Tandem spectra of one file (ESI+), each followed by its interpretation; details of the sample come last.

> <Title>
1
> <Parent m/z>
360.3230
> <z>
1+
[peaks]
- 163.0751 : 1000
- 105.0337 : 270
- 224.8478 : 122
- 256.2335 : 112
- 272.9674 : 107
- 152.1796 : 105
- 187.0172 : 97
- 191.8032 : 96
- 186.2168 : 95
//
Ion formula C22H43NNaO+; adduct and structure open. This ion alone may not settle the call. Much of the strong signal is not assigned to this ion. The spectrum may be mixed. Elutes at 6.9 min. Collision energy 30.

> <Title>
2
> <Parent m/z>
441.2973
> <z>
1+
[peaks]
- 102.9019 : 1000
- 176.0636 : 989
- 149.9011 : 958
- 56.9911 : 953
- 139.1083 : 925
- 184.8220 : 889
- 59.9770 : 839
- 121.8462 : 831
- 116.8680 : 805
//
Best ion formula, uncertain: C26H42NaO4+. This ion alone may not settle the call. Much of the strong signal is not assigned to this ion. Elutes at 6.9 min. Collision energy 30.

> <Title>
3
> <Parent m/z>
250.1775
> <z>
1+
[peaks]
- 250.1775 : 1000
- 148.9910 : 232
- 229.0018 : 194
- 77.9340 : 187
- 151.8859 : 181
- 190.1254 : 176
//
Ion formula C13H25NNaO2+; adduct and structure open. This ion alone may not settle the call. Elutes at 6.9 min. Collision energy 30.

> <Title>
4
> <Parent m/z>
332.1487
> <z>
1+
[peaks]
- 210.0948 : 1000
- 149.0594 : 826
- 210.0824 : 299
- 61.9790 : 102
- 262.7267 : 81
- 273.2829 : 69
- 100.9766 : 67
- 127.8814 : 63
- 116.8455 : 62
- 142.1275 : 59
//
Best ion formula, uncertain: C18H22NO5+. A better scan would help confirm this. Much of the strong signal is not assigned to this ion. Elutes at 7.0 min. Collision energy 30.

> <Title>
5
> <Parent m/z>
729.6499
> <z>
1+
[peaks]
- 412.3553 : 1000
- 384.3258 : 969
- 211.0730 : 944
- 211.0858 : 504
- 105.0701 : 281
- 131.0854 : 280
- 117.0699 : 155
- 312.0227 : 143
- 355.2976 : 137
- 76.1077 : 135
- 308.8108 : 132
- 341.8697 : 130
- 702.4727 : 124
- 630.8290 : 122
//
Low-mass fragments fit 131.0854 C10H11+, 117.0699 C9H9+, 105.0701 C8H9+. No confident formula. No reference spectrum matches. Elutes at 7.0 min. Collision energy 30.

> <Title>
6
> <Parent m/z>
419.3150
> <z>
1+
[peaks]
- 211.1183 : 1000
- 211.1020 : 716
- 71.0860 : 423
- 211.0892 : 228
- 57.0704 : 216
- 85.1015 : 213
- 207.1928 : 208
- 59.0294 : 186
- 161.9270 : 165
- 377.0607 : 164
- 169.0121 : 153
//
Best ion formula, uncertain: C26H43O4+. Much of the strong signal is not assigned to this ion. Elutes at 7.0 min. Collision energy 30.

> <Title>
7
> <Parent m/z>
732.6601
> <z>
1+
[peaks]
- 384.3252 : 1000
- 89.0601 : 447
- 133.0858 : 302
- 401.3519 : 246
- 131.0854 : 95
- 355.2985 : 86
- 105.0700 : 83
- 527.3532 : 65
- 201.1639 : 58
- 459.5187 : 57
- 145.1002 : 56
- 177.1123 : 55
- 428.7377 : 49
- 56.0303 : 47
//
Low-mass fragments fit 133.0858 C6H13O3+, 131.0854 C10H11+, 105.0700 C8H9+, 89.0601 C4H9O2+. Possible markers: 133.0858 (polyethylene glycol unit), 89.0601 (polyethylene glycol unit). No confident formula. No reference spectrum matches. Elutes at 7.0 min. Collision energy 30.

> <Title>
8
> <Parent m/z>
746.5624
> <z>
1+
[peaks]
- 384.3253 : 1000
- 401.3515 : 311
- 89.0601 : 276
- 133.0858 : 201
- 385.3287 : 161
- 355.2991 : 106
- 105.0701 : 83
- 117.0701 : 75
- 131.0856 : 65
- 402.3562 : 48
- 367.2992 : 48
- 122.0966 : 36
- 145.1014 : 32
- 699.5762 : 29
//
Low-mass fragments fit 133.0858 C6H13O3+, 131.0856 C10H11+, 117.0701 C9H9+, 105.0701 C8H9+, 89.0601 C4H9O2+. Possible markers: 133.0858 (polyethylene glycol unit), 89.0601 (polyethylene glycol unit). No confident formula. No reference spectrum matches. The spectrum may be mixed. Elutes at 7.1 min. Collision energy 30.

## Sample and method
MS platform: Thermo Q Exactive HF-X Orbitrap
Run details: method: reversed phase C30, polarity switching; run type: pooled QC; sec fraction: QC Pool; sample source: Plasma VLDL Fraction; chromatography: Reversed phase; Thermo Accucore C30 (150 x 2.1 mm, 2.6 µm); material: Blood (plasma)
Project: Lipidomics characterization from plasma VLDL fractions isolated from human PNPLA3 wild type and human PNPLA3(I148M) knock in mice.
